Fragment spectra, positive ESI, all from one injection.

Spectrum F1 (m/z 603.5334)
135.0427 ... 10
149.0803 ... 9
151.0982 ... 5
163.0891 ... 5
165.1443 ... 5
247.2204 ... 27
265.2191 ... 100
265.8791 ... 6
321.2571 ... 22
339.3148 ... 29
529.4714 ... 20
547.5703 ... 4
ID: Ion formula probably C39H71O4+. A better scan would help confirm this. Much of the strong signal is not assigned to this ion. Elutes at 28.1 min.

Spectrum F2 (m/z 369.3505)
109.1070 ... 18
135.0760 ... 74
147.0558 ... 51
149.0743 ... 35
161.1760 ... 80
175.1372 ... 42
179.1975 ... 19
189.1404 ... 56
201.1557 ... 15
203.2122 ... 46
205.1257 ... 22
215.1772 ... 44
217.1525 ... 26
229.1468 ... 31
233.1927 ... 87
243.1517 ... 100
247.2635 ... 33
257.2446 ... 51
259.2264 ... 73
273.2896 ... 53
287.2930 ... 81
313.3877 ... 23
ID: The ion is C27H45+. A better scan would help confirm this. Much of the strong signal is not assigned to this ion. Elutes at 28.2 min.

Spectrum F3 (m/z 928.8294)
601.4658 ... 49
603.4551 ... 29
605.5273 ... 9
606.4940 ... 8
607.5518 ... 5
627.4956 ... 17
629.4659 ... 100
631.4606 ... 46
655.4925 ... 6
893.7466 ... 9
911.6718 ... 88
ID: The ion is C59H110NO6+. A better scan would help confirm this. Much of the strong signal is not assigned to this ion. Elutes at 28.2 min.

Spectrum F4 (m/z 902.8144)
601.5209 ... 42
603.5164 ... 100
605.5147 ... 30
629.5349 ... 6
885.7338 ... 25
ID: Ion formula probably C57H108NO6+. Elutes at 28.2 min.

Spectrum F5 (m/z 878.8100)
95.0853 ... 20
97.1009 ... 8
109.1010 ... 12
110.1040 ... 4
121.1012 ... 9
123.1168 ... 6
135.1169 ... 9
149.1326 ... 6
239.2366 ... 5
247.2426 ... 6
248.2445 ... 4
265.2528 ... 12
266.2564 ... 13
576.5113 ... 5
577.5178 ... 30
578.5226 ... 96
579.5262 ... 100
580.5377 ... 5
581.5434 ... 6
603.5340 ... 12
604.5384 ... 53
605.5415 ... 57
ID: Ion formula probably C55H106NO6+. What was isolated is the M+2 isotope of that ion. Elutes at 28.2 min.

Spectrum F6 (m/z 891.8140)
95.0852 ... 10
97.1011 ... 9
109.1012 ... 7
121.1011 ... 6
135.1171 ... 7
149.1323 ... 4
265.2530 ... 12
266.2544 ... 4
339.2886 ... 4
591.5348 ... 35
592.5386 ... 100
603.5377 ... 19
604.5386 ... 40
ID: By mass alone: 135.1171 C10H15+, 121.1011 C9H13+, 109.1012 C8H13+, 97.1011 C7H13+, 95.0852 C7H11+. Formula: undetermined. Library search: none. Elutes at 28.2 min.

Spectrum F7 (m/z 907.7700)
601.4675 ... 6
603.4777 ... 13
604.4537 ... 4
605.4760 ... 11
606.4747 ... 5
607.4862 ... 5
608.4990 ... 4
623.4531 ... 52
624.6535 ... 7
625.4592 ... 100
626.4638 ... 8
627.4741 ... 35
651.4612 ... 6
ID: The ion is C54H103N2O8+. A better scan would help confirm this. Elutes at 28.2 min.

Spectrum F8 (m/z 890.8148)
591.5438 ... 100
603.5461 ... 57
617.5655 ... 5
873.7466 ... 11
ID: Ion formula probably C56H108NO6+. Elutes at 28.2 min.

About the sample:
Organism: Homo sapiens
Acquired on: LTQ Velos ETD
Material: blood plasma
Method: LC-MS/MS lipidomics positive mode
Clinical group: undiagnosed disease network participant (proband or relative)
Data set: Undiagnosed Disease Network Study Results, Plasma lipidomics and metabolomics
